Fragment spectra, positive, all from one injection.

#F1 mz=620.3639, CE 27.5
127.039[100] (C6H7O3+)
99.045[67] (C5H7O2+)
81.071[49] (C6H9+)
67.055[47] (C5H7+)
423.274[41] (C24H39O6+)
97.029[40] (C5H5O2+)
81.034[40] (C5H5O+)
93.070[38] (C7H9+)
69.034[38] (C4H5O+)
95.086[38] (C7H11+)
Which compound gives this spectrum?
Tentatively CCC=CCC=CCC=CCCCCCCCC(=O)OCC1OC(CO)(OC2OC(CO)C(O)C(O)C2O)C(O)C1O or a related isomer (C30H50O12, [M+NH4]+). Estimated probability 0.51.
Structure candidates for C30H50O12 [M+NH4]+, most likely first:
- CCC=CCC=CCC=CCCCCCCCC(=O)OCC1OC(CO)(OC2OC(CO)C(O)C(O)C2O)C(O)C1O, p=8%
- CCC=CCC=CCC=CCCCCCCCC(=O)OCC1OC(OC2(CO)OC(CO)C(O)C2O)C(O)C(O)C1O, p=7%
- CCC=CCC=CCC=CCCCCCCCC(=O)OCC1(OC2OC(CO)C(O)C(O)C2O)OC(CO)C(O)C1O, p=7%
- other, p=78%

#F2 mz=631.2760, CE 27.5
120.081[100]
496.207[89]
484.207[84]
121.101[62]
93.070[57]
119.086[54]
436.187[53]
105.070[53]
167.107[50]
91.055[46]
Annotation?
Small ions: 121.101 C9H13+, 120.081 C8H10N+, 119.086 C9H11+, 105.070 C8H9+, 93.070 C7H9+, 91.055 C7H7+. Possible markers: 120.081 (phenylalanine immonium), 91.055 (benzyl or tropylium). No confident formula. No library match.

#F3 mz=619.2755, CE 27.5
285.123[100]
619.276[68] (C33H39N4O8+ precursor)
406.176[54] (C23H24N3O4+)
452.181[44] (C24H26N3O6+)
482.192[43] (C25H28N3O7+)
408.192[36] (C23H26N3O4+)
589.265[12]
378.181[9] (C22H24N3O3+)
226.110[8]
225.102[7] (C14H13N2O+)
Which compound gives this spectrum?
Likely formula C33H38N4O8 ([M+H]+, ion C33H39N4O8+). Estimated probability 0.72.

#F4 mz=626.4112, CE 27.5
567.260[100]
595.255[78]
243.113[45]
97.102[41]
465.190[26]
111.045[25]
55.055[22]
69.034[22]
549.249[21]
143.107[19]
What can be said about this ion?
Small ions: 143.107 C8H15O2+, 111.045 C6H7O2+, 97.102 C7H13+. No confident formula. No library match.

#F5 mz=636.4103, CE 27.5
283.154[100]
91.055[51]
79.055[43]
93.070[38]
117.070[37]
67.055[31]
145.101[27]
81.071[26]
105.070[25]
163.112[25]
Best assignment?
Formula candidates: C35H58NO9+, score 0.67. Assuming C35H58NO9+: peaks explained: 283.154 C15H23O5+, 163.112 C11H15O+, 145.101 C11H13+, 117.070 C9H9+, 105.070 C8H9+, 93.070 C7H9+, 91.055 C7H7+, 81.071 C6H9+, 79.055 C6H7+, 67.055 C5H7+. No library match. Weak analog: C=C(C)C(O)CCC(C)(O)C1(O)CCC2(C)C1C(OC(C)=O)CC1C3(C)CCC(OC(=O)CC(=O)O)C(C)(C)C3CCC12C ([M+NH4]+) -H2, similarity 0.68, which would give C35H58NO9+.

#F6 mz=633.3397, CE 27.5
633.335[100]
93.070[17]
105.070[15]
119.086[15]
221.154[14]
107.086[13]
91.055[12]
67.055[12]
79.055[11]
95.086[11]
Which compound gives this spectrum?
Small ions: 119.086 C9H11+, 107.086 C8H11+, 105.070 C8H9+, 95.086 C7H11+, 93.070 C7H9+, 91.055 C7H7+, 79.055 C6H7+. Possible markers: 91.055 (benzyl or tropylium). No confident formula. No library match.

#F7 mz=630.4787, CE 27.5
89.060[100] (C4H9O2+)
133.086[50] (C6H13O3+)
57.071[34] (C4H9+)
71.086[27] (C5H11+)
85.102[21] (C6H13+)
177.112[21] (C8H17O4+)
105.070[15] (C8H9+)
121.101[12] (C9H13+)
93.070[12] (C7H9+)
119.086[10] (C9H11+)
Which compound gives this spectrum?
Tentatively CCCCCCCCCCCOCCOCCOCCOCCOCCOCCOCCOCCOCCOCCO or a related isomer (C31H64O11, [M+NH4]+). Likely class: Organooxygen compounds. Estimated probability 0.56.
Structure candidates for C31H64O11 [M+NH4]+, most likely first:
- CCCCCCCCCCCOCCOCCOCCOCCOCCOCCOCCOCCOCCOCCO, p=56%
- other, p=44%

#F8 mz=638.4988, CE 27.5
505.389[100] (C31H53O5+)
69.071[81] (C5H9+)
81.071[80] (C6H9+)
311.258[80] (C19H35O3+)
55.055[72] (C4H7+)
67.055[72] (C5H7+)
83.086[61] (C6H11+)
93.070[57] (C7H9+)
79.055[56] (C6H7+)
91.055[50] (C7H7+)
What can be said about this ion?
Best ion formula, uncertain: C37H68NO7+.

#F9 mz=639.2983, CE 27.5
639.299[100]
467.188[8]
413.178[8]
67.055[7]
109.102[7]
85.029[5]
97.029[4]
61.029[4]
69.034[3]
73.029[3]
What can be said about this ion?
Small ions: 109.102 C8H13+, 97.029 C5H5O2+, 85.029 C4H5O2+, 73.029 C3H5O2+. No confident formula. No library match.

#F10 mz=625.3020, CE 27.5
625.301[100] (C36H41N4O6+ precursor)
551.265[22] (C33H35N4O4+ loss of C3H6O2)
475.209[11]
463.210[11] (C26H29N3O5+•)
593.276[10] (C35H37N4O5+ loss of CH4O)
449.188[6] (C29H25N2O3+)
435.183[5] (C27H23N4O2+)
81.071[4] (C6H9+)
67.055[3] (C5H7+)
476.219[3] (C27H30N3O5+)
Which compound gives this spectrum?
Best ion formula, uncertain: C36H41N4O6+. Likely class: Tetrapyrroles and derivatives. Estimated probability 0.58.
Structure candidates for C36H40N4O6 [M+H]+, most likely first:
- COC(=O)CCC1=C(C)c2cc3cc(C)c(cc4[nH]c(cc5nc(cc1n2)C(C)=C5CCC(=O)OC)c(CCC(=O)OC)c4C)[nH]3, p=15%
- CCC1c2cc3[nH]c4c(c3C)C(=O)C(C(=O)OC)c4c3nc(cc4[nH]c(cc(n2)C1C)c(C(C)=O)c4C)C(C)C3CCC(=O)OC, p=13%
- COC(=O)CCC1=C(C)c2cc3[nH]c(cc4[nH]c(cc5nc(cc1n2)C(CCC(=O)OC)=C5C)c(=C(C)O)c4C)c(=C(C)O)c3C, p=8%
- COC(=O)CCC1=C(C)c2cc3[nH]c(cc3C)cc3[nH]c(cc4nc(cc1n2)C(CCC(=O)OC)=C4C)c(CCC(=O)OC)c3C, p=6%
- other, p=58%

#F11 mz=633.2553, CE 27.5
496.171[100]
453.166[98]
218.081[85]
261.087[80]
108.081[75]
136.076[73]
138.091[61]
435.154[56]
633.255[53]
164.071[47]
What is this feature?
Small ions: 138.091 C8H12NO+, 136.076 C8H10NO+, 108.081 C7H10N+. Possible markers: 136.076 (tyrosine immonium). Formula candidates: C33H37N4O9+, score 0.28. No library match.

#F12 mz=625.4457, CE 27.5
69.071[100] (C5H9+)
81.071[99] (C6H9+)
105.070[96] (C8H9+)
67.055[90] (C5H7+)
91.055[83] (C7H7+)
625.446[83] (C39H61O6+ precursor)
93.070[76] (C7H9+)
119.086[71] (C9H11+)
607.436[68] (C39H59O5+ loss of H2O)
97.065[67] (C6H9O+)
What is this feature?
Best ion formula, uncertain: C39H61O6+. Estimated probability 0.81.

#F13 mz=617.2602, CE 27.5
261.087[100] (C13H13N2O4+)
480.176[22] (C25H26N3O7+)
398.171[17] (C21H24N3O5+)
617.261[15] (C33H37N4O8+ precursor)
174.091[12] (C11H12NO+)
150.091[11] (C9H12NO+)
202.073[11] (C11H10N2O2+•)
434.171[10] (C24H24N3O5+)
452.182[10] (C24H26N3O6+)
220.097[9] (C12H14NO3+)
Annotation?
Likely formula C33H36N4O8 ([M+H]+, ion C33H37N4O8+). Likely class: Tetrapyrroles and derivatives. Estimated probability 0.76.

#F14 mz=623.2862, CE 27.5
623.286[100] (C36H39N4O6+ precursor)
563.267[15] (C34H35N4O4+ loss of C2H4O2)
533.255[13] (C33H33N4O3+ loss of C3H6O3)
445.201[8]
275.201[7] (C18H27O2+)
477.229[6]
81.071[6] (C6H9+)
67.055[5] (C5H7+)
446.209[5] (C26H28N3O4+)
447.222[5] (C31H29NO2+•)
What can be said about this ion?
Best ion formula, uncertain: C36H39N4O6+. Estimated probability 0.63.

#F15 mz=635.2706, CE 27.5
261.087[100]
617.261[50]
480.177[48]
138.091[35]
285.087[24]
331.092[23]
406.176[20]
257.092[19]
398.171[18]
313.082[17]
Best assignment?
Losses from the precursor: H2O to 617.261. Small ions: 138.091 C8H12NO+. Formula candidates: C33H39N4O9+, score 0.22. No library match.

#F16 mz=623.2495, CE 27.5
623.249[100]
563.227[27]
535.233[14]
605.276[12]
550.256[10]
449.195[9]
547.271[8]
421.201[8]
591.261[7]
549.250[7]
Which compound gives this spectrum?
Losses from the precursor: C2H2O3 to 549.250. No confident formula. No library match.

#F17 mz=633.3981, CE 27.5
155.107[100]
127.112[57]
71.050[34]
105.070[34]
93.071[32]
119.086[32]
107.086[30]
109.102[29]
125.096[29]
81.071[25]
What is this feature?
Small ions: 155.107 C9H15O2+, 127.112 C8H15O+, 125.096 C8H13O+, 119.086 C9H11+, 109.102 C8H13+, 107.086 C8H11+, 105.070 C8H9+, 93.071 C7H9+, 81.071 C6H9+. No confident formula. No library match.

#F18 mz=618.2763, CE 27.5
259.097[100] (C15H15O4+)
97.065[56] (C6H9O+)
215.070[44] (C13H11O3+)
163.039[35] (C9H7O3+)
403.139[29]
138.092[22]
69.034[17] (C4H5O+)
273.112[17] (C16H17O4+)
79.055[16] (C6H7+)
173.023[15]
Best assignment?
Best ion formula, uncertain: C28H44NO14+. Estimated probability 0.77.

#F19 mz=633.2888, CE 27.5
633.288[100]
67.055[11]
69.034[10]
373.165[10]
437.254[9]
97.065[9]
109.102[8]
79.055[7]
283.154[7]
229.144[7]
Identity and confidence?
Small ions: 109.102 C8H13+, 97.065 C6H9O+, 79.055 C6H7+. No confident formula. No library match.

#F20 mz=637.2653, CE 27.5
587.229[100] (C35H31N4O5+ loss of CH6O2)
619.255[40] (C36H35N4O6+ loss of H2O)
527.208[19]
581.243[18]
543.239[17]
588.233[13]
499.215[12] (C32H27N4O2+)
517.225[9]
337.024[9]
83.050[8] (C5H7O+)
Annotation?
Likely formula C36H36N4O7 ([M+H]+, ion C36H37N4O7+). Likely class: Tetrapyrroles and derivatives. Estimated probability 0.88.

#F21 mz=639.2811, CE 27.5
639.281[100] (C36H39N4O7+ precursor)
565.245[39] (C33H33N4O5+ loss of C3H6O2)
465.228[29]
580.268[22] (C34H36N4O5+•)
503.245[16]
607.253[16]
521.254[12]
405.209[10] (C27H25N4+)
541.348[10]
406.215[7] (C24H28N3O3+)
Which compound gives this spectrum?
Best ion formula, uncertain: C36H39N4O7+. Estimated probability 0.61.

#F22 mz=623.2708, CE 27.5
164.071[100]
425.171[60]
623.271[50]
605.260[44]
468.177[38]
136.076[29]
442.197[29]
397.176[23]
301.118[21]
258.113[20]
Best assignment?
Small ions: 136.076 C8H10NO+. Possible markers: 136.076 (tyrosine immonium). No confident formula. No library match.

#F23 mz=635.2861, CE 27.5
635.286[100] (C37H39N4O6+ precursor)
607.291[38]
606.282[18]
547.271[16] (C34H35N4O3+ loss of C3H4O3)
445.201[13]
460.227[12]
461.234[9]
459.218[9]
431.179[7] (C34H23+)
433.241[7]
Identity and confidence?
Likely formula C37H38N4O6 ([M+H]+, ion C37H39N4O6+). Estimated probability 0.74.

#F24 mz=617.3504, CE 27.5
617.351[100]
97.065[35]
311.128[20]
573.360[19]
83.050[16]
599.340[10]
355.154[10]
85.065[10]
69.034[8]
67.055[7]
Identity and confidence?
Losses from the precursor: H2O to 599.340. Small ions: 97.065 C6H9O+, 85.065 C5H9O+, 83.050 C5H7O+. No confident formula. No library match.

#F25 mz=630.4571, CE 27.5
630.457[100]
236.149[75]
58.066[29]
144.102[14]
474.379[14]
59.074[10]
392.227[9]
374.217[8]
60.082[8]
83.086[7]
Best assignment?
Small ions: 144.102 C7H14NO2+, 83.086 C6H11+. No confident formula. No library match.

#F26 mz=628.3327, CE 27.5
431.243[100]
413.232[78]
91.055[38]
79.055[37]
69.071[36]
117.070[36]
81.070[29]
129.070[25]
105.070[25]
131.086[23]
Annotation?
Small ions: 131.086 C10H11+, 129.070 C10H9+, 117.070 C9H9+, 105.070 C8H9+, 91.055 C7H7+, 81.070 C6H9+, 79.055 C6H7+. Possible markers: 91.055 (benzyl or tropylium). No confident formula. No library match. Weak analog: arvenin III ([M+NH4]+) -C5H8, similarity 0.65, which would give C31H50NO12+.

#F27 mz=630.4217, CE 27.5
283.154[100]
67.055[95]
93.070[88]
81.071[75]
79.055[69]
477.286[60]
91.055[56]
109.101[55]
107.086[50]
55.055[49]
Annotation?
Small ions: 109.101 C8H13+, 107.086 C8H11+, 93.070 C7H9+, 91.055 C7H7+, 81.071 C6H9+, 79.055 C6H7+. Possible markers: 91.055 (benzyl or tropylium). No confident formula. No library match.

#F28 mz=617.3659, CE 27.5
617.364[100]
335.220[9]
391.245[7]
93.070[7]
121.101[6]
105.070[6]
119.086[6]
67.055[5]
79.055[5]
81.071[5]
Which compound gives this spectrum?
Small ions: 121.101 C9H13+, 119.086 C9H11+, 105.070 C8H9+, 93.070 C7H9+, 81.071 C6H9+, 79.055 C6H7+. No confident formula. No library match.

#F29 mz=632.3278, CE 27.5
227.128[100] (C12H19O4+)
435.238[63] (C24H35O7+)
57.034[47] (C3H5O+)
79.055[47] (C6H7+)
283.154[47] (C15H23O5+)
107.086[30] (C8H11+)
81.071[22] (C6H9+)
125.096[18] (C8H13O+)
93.070[16] (C7H9+)
153.091[13] (C9H13O2+)
What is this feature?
Best ion formula, uncertain: C30H50NO13+. Estimated probability 0.60.

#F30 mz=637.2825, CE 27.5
637.283[100] (C30H46NaO13+ precursor)
411.162[9]
79.055[8] (C6H7+)
81.034[6] (C5H5O+)
81.071[6] (C6H9+)
57.034[5] (C3H5O+)
85.029[5] (C4H5O2+)
67.055[5] (C5H7+)
97.065[5] (C6H9O+)
107.086[5] (C8H11+)
What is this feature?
Best ion formula, uncertain: C30H46NaO13+. Estimated probability 0.58.

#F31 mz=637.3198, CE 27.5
637.319[100] (C31H50NaO12+ precursor)
439.194[13] (C20H32NaO9+)
135.117[5] (C10H15+)
93.070[5] (C7H9+)
79.055[5] (C6H7+)
67.055[4] (C5H7+)
107.086[3] (C8H11+)
85.029[3] (C4H5O2+)
97.029[3] (C5H5O2+)
61.029[3] (C2H5O2+)
Best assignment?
Likely formula C31H50O12 ([M+Na]+, ion C31H50NaO12+). Estimated probability 0.85.

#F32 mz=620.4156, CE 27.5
283.154[100]
91.055[39] (C7H7+)
81.071[39] (C6H9+)
67.055[37] (C5H7+)
93.071[33] (C7H9+)
79.055[30] (C6H7+)
184.073[29] (C9H12O4+•)
163.112[27] (C11H15O+)
117.070[26] (C9H9+)
105.070[25] (C8H9+)
Annotation?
Best ion formula, uncertain: C35H58NO8+. Estimated probability 0.62.

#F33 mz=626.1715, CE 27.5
301.034[100] (C15H9O7+)
273.039[45] (C14H9O6+)
85.029[22] (C4H5O2+)
245.045[21] (C13H9O5+)
71.050[19] (C4H7O+)
217.050[19] (C12H9O4+)
164.071[19] (C9H10NO2+)
166.087[10] (C9H12NO2+)
165.074[9]
129.055[9] (C6H9O3+)
What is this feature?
Likely formula C27H28O16 ([M+NH4]+, ion C27H32NO16+). Estimated probability 0.89.

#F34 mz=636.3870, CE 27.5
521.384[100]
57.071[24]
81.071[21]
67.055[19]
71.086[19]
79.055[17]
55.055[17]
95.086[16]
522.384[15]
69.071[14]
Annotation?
Small ions: 95.086 C7H11+, 81.071 C6H9+, 79.055 C6H7+. No confident formula. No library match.

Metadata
Source given for the study: Lygodium japonicum
Instrument: Q Exactive
Data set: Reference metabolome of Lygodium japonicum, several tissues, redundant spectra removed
